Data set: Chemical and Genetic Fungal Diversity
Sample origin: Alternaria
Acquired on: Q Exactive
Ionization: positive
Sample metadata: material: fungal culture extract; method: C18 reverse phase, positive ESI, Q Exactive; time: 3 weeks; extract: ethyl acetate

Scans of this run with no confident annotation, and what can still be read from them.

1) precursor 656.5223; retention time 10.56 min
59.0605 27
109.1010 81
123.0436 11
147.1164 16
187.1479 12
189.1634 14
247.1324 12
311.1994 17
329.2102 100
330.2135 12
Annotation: Fragments with one fitting formula: 147.1164 C11H15+, 123.0436 C7H7O2+, 109.1010 C8H13+. Tentative formulas, best first: C41H70NO5+ (score 0.78, explains 89%). If right, neutral C41H66O5, [M+NH4]+. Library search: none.

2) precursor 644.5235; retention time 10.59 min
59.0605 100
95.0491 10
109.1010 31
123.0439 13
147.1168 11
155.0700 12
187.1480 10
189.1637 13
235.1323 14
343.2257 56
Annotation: Fragment formulas: 343.2257 C22H31O3+, 235.1323 C14H19O3+, 123.0439 C7H7O2+, 109.1010 C8H13+. Ion C40H70NO5+, likely [M+NH4]+ of C40H66O5; structure open.

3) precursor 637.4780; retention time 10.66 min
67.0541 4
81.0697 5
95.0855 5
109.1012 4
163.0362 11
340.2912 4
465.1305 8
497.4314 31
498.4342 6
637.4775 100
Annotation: Best ion formula, uncertain: C39H66NaO5+.
